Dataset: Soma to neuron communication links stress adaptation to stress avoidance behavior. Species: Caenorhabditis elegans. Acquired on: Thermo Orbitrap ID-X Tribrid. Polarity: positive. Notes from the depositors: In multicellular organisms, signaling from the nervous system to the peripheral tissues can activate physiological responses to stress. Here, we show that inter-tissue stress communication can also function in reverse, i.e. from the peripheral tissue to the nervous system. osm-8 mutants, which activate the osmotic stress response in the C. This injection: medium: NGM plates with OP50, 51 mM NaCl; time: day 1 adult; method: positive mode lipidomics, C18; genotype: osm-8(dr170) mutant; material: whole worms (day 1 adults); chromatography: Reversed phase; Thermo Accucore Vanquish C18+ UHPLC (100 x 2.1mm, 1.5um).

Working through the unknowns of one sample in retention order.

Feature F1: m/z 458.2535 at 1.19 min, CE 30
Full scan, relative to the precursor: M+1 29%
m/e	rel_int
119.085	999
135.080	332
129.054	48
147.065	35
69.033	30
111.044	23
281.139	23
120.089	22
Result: Small ions: 135.080 C9H11O+, 119.085 C9H11+.

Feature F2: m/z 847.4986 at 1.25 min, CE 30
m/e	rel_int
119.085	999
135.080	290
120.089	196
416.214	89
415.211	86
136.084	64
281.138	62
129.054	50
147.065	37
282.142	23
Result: Small ions: 135.080 C9H11O+, 119.085 C9H11+.

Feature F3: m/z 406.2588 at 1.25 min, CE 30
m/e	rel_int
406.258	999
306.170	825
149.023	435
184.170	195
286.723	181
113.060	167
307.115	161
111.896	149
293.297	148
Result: Tentative formulas, best first: C23H36NO5+, score 0.43.

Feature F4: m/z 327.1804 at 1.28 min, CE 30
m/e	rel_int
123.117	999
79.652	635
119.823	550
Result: Ion formula probably C17H27O6+. This ion alone may not settle the call. The spectrum may be mixed.

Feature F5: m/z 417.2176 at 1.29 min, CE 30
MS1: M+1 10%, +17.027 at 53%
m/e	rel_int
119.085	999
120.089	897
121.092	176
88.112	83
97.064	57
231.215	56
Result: Small ions: 119.085 C9H11+, 97.064 C6H9O+, 88.112 C5H14N+.

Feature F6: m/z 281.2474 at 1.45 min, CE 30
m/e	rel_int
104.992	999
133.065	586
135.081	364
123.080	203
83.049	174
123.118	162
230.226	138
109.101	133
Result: Small ions: 123.080 C8H11O+, 109.101 C8H13+, 83.049 C5H7O+. The spectrum may be mixed.

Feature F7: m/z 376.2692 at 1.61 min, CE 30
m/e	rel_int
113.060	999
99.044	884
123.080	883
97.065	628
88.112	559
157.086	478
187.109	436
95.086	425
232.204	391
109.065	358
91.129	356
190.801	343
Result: Ion formula probably C19H38NO6+. This ion alone may not settle the call. Confidence 0.65. The spectrum may be mixed.
Peak formulas, by exact mass: 88.112 C5H14N+; 95.086 C7H11+; 97.065 C6H9O+; 99.044 C5H7O2+; 109.065 C7H9O+; 113.060 C6H9O2+; 123.080 C8H11O+; 157.086 C8H13O3+

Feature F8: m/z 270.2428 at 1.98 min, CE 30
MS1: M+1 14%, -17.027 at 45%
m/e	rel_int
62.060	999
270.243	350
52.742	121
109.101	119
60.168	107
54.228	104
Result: Ion formula C16H32NO2+; adduct and structure open. Confidence 0.97.
Peak formulas, by exact mass: 62.060 C2H8NO+; 109.101 C8H13+ (C8H19NO2 lost); 270.243 precursor
